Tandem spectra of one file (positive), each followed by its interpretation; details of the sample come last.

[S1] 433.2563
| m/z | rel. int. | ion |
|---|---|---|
| 167.0841 | 12 |  |
| 188.1222 | 5 |  |
| 190.0620 | 8 |  |
| 196.0795 | 9 | C6H14NO6+ |
| 228.0574 | 10 |  |
| 228.1206 | 100 |  |
| 229.0974 | 8 |  |
| 229.1221 | 12 |  |
| 241.1394 | 5 |  |
| 244.0832 | 6 |  |
| 259.1656 | 9 |  |
| 269.1510 | 9 |  |
| 283.1816 | 9 |  |
| 285.1735 | 6 |  |
| 285.2065 | 14 |  |
| 286.0944 | 7 |  |
| 287.0525 | 9 |  |
| 305.1847 | 7 |  |
| 312.1476 | 8 |  |
| 314.1555 | 5 | C13H25NNaO6+ |
| 315.1683 | 7 |  |
| 321.1425 | 5 |  |
| 328.1133 | 6 |  |
| 353.2420 | 13 | C17H34N2NaO4+ (CH4O4 lost) |
| 387.2246 | 8 |  |
| 390.1881 | 14 |  |
| 400.2504 | 5 |  |
| 431.3466 | 7 |  |
What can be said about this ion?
[2M+Na]+ of C9H19NO4; a weak lead is Dexpanthenol, CC(C)(CO)C(O)C(=O)NCCCO or something close to it. This ion alone may not settle the call. Retention 2.2 min.

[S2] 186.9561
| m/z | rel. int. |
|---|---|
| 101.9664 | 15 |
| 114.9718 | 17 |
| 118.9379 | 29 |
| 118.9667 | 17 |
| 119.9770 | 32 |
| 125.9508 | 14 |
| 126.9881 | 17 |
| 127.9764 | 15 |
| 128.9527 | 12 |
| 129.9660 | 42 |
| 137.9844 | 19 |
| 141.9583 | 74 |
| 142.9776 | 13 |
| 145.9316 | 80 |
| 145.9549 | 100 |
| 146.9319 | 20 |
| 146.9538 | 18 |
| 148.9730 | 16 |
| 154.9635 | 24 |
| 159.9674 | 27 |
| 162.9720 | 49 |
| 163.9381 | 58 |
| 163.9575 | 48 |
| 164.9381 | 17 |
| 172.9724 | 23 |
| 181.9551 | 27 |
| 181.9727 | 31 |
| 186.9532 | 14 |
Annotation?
Reads as inorganic or metal-containing ion. This scan alone may not settle the call. Retention 0.8 min.

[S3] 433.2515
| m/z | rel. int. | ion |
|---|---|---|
| 186.0826 | 5 |  |
| 205.0948 | 18 |  |
| 226.0837 | 6 |  |
| 228.1194 | 100 | C9H19NNaO4+ |
| 229.1207 | 12 |  |
| 264.9057 | 6 |  |
| 301.1165 | 3 |  |
| 384.9736 | 4 |  |
What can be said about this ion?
Tentatively Dexpanthenol, CC(C)(CO)C(O)C(=O)NCCCO (C9H19NO4, [2M+Na]+). This ion alone may not settle the call. Retention 1.4 min.

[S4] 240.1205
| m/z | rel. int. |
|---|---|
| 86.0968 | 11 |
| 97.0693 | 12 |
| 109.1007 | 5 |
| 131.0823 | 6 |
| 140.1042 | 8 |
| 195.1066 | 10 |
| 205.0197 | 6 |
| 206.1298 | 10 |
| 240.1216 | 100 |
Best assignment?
Tentative composition C10H19NNaO4+. This ion alone may not settle the call. Retention 2.0 min.

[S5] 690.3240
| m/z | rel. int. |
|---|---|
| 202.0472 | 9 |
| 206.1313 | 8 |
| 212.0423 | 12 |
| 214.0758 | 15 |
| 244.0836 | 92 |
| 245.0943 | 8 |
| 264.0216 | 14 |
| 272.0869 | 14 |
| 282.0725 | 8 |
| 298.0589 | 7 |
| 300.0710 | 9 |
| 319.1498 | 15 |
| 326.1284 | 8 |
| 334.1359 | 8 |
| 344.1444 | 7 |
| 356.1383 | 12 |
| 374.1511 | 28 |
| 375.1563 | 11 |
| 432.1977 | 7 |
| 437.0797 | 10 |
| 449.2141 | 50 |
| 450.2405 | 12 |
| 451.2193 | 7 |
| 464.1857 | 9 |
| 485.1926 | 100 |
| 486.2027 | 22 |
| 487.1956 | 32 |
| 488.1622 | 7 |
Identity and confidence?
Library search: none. Ranked ion formulas (unconfirmed): C32H53NO13P+ (100% of fragment height). Retention 1.0 min.

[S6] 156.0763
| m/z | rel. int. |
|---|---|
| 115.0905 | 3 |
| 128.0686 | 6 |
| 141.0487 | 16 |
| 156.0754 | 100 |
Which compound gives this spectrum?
Tentative composition C6H10N3O2+. Retention 1.0 min.

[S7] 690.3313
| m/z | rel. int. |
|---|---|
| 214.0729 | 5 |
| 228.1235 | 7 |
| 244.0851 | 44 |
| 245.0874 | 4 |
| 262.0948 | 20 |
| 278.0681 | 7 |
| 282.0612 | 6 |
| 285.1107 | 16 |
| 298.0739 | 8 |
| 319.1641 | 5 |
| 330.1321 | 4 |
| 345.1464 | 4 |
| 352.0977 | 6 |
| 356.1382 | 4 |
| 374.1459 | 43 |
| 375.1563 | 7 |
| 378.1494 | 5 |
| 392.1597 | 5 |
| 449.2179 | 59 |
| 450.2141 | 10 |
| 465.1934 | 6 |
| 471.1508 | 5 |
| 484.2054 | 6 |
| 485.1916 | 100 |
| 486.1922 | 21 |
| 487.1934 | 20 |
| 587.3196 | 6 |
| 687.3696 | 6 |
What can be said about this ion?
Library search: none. Ranked ion formulas (unconfirmed): C32H52NO15+ (97% of fragment height). Retention 1.1 min.

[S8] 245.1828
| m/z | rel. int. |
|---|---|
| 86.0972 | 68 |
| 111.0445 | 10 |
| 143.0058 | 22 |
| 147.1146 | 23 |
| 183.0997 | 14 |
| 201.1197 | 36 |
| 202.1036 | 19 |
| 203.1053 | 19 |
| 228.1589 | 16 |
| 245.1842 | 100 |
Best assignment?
The ion is C12H25N2O3+. This scan alone may not settle the call. Retention 2.0 min.

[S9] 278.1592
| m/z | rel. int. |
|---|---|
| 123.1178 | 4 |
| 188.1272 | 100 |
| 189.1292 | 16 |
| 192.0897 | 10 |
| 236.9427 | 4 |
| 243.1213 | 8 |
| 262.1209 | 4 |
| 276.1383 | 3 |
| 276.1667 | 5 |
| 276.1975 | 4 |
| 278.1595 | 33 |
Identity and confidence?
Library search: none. Ranked ion formulas (unconfirmed): C12H24NO6+ (45% of fragment height). Retention 2.2 min.

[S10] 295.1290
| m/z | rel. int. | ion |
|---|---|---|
| 101.0689 | 28 | C4H9N2O+ |
| 120.0802 | 44 | C8H10N+ |
| 130.0453 | 23 |  |
| 136.0740 | 68 | C8H10NO+ |
| 142.1693 | 17 |  |
| 166.0872 | 100 | C9H12NO2+ |
| 207.1128 | 21 | C11H15N2O2+ (C3H4O3 lost) |
| 232.0968 | 76 | C13H14NO3+ (CH5NO2 lost) |
| 242.1758 | 6 |  |
| 249.1615 | 22 |  |
| 280.1701 | 24 |  |
| 295.1305 | 82 | C14H19N2O5+ precursor |
What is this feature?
Tentatively Glutamylphenylalanine, NC(CCC(=O)NC(Cc1ccccc1)C(=O)O)C(=O)O (C14H18N2O5, [M+H]+). Likely class: Carboxylic acids and derivatives. Retention 2.0 min.
Possible structures for C14H18N2O5 [M+H]+ (probability): Glutamylphenylalanine, NC(CCC(=O)NC(Cc1ccccc1)C(=O)O)C(=O)O: 61%; other: 39%

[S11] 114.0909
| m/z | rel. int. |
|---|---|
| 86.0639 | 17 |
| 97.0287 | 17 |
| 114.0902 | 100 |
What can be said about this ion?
Tentative composition C6H12NO+. Possibly formed in the source. Retention 1.5 min.

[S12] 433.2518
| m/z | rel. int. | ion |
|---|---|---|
| 156.0645 | 11 |  |
| 174.0494 | 7 |  |
| 183.1124 | 11 |  |
| 193.1274 | 11 |  |
| 226.0997 | 9 |  |
| 228.1188 | 100 | C9H19NNaO4+ |
| 229.1242 | 35 |  |
| 255.1149 | 11 |  |
| 269.1265 | 13 |  |
| 273.1220 | 12 |  |
| 290.1075 | 10 |  |
| 305.1889 | 17 | C17H25N2O3+ |
| 318.1767 | 11 |  |
| 321.9714 | 8 |  |
| 333.1842 | 10 | C14H30NaO7+ |
| 350.0945 | 12 |  |
| 358.0419 | 5 |  |
| 367.7151 | 15 |  |
| 385.2589 | 14 |  |
| 396.1357 | 14 |  |
| 397.2716 | 12 |  |
| 431.1382 | 6 |  |
| 431.3295 | 9 |  |
Annotation?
[2M+Na]+ of C9H19NO4, probably Dexpanthenol, CC(C)(CO)C(O)C(=O)NCCCO. Likely class: Fatty Acyls. This ion alone may not settle the call. Retention 2.1 min.

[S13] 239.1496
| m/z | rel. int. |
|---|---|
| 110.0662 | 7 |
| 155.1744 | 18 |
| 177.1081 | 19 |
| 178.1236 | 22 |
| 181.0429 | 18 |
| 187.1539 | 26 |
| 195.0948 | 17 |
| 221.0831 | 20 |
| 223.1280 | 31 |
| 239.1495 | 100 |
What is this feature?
The ion is C10H23O6+. This scan alone may not settle the call. Retention 1.8 min.

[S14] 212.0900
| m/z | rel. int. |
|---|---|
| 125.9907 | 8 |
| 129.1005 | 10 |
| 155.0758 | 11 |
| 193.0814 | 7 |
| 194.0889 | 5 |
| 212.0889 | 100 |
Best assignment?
Tentative composition C8H15NNaO4+. This ion alone may not settle the call. Retention 2.1 min.

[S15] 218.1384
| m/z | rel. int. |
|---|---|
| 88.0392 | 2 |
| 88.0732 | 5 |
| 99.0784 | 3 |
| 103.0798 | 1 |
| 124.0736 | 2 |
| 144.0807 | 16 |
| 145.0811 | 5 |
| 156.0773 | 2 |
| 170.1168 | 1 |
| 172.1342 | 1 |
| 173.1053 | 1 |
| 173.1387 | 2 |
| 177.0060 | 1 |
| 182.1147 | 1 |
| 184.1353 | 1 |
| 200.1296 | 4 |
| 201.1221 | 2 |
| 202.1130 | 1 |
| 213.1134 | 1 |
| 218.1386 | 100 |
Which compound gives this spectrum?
Tentative composition C10H20NO4+. Retention 2.0 min.

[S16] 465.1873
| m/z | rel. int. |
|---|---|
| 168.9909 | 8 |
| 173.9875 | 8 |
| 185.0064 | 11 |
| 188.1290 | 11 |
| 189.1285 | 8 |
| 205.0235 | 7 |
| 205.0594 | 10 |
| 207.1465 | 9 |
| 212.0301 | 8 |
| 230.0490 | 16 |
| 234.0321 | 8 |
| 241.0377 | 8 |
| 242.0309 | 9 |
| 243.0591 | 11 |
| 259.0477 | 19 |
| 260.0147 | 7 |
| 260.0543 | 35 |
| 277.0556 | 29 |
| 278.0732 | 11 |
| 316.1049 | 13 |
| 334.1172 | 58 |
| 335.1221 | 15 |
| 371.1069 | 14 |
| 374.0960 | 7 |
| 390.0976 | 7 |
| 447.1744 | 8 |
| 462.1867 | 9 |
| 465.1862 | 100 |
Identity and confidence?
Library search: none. Ranked ion formulas (unconfirmed): C22H29N2O9+ (92% of fragment height). Neutral losses: H2O to 447.1744. Retention 0.9 min.

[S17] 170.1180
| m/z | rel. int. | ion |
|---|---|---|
| 95.0485 | 11 | C6H7O+ (C3H9NO lost) |
| 165.7745 | 3 |  |
| 170.1172 | 100 | C9H16NO2+ precursor |
What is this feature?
Tentative composition C9H16NO2+. This scan alone may not settle the call. Retention 0.8 min.

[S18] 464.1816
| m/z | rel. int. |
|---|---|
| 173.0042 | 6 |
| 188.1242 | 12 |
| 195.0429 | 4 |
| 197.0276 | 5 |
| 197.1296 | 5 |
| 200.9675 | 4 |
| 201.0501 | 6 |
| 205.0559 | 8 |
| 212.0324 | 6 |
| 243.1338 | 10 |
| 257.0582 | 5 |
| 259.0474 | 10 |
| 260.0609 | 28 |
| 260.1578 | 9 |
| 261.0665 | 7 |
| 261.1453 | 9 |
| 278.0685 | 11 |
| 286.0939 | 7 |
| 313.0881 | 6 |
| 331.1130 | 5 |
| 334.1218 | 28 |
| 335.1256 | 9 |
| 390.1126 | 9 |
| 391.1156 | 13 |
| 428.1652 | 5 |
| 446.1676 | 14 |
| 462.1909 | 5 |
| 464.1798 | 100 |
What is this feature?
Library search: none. Ranked ion formulas (unconfirmed): C20H31N3NaO6S+ (100% of fragment height). Neutral losses: H2O to 446.1676. Retention 0.8 min.

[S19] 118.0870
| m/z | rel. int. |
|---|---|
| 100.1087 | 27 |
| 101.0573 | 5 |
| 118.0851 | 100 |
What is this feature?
Tentative composition C5H12NO2+. Retention 1.2 min.

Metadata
Organism or sample type: Homo sapiens
MS platform: maXis
Preparation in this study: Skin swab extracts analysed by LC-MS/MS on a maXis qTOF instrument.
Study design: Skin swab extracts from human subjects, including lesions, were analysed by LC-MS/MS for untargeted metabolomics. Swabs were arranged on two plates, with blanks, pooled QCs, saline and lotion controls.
Material: skin swab extract
Dataset: skin swabs
Accession: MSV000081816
